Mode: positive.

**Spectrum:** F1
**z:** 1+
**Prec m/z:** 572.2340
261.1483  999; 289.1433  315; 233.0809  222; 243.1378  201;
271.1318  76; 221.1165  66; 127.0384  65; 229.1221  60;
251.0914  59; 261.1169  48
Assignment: C26H38NO13+; most likely C26H34O13 as [M+NH4]+. No structure assigned. Estimated probability 0.82. RT = 11.2 min.
Assigned peaks: 127.0384: C6H7O3+ | 221.1165: C13H17O3+ | 229.1221: C15H17O2+ | 233.0809: C13H13O4+ | 243.1378: C16H19O2+ | 251.0914: C13H15O5+ | 261.1483: C16H21O3+ | 271.1318: C17H19O3+ | 289.1433: C17H21O4+

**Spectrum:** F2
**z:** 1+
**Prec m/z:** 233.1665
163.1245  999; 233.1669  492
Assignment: Tentative composition C12H26O2P+. This scan alone may not settle the call. Estimated probability 0.88. RT = 11.2 min

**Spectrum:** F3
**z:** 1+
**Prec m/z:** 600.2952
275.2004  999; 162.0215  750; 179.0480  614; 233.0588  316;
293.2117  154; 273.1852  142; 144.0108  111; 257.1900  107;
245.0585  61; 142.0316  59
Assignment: C28H46N3O9S+; most likely C28H45N3O9S as [M+H]+. No structure assigned. Estimated probability 0.77. RT = 11.1 min.
Assigned peaks: 142.0316: C6H8NOS+ | 144.0108: C5H6NO2S+ | 162.0215: C5H8NO3S+ | 257.1900: C18H25O+ | 275.2004: C18H27O2+

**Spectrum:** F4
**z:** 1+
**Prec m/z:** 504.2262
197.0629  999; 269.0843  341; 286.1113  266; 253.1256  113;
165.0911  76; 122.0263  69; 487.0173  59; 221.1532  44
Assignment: Tentative composition C23H38NO9S+. Estimated probability 0.50. RT = 11.2 min.
Assigned peaks: 122.0263: C3H8NO2S+ | 165.0911: C10H13O2+ | 197.0629: C10H13O2S+ | 221.1532: C14H21O2+ | 253.1256: C14H21O2S+ | 269.0843: C13H17O4S+

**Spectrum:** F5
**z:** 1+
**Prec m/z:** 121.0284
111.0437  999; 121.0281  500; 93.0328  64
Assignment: The ion is C7H5O2+. RT = 10.9 min

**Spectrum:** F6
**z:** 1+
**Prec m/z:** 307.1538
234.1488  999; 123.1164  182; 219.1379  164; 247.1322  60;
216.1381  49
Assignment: Tentative composition C17H23O5+. This ion alone may not settle the call. Much of the strong signal is not assigned to this ion. RT = 11.2 min

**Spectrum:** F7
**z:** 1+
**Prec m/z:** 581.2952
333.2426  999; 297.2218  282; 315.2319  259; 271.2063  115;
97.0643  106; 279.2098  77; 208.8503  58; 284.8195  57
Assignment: C30H45O11+; most likely C30H44O11 as [M+H]+. No structure assigned. RT = 11.2 min

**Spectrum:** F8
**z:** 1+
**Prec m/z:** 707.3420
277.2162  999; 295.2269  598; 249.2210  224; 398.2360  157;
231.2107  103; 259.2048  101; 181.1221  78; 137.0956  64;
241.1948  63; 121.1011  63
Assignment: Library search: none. No formula scored well. Low-mass fragments fit 137.0956 C9H13O+, 121.1011 C9H13+. RT = 11.1 min

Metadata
Organism: Sorghum bicolor
Acquired on: Orbitrap Fusion
Study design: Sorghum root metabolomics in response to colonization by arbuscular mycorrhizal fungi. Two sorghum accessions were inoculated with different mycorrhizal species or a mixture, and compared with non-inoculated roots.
Material: root
Method: HSS T3 reversed-phase LC, positive ESI, Orbitrap Fusion
Strain: accession PI56
Dataset: Sorghum Root Metabolomics
Repository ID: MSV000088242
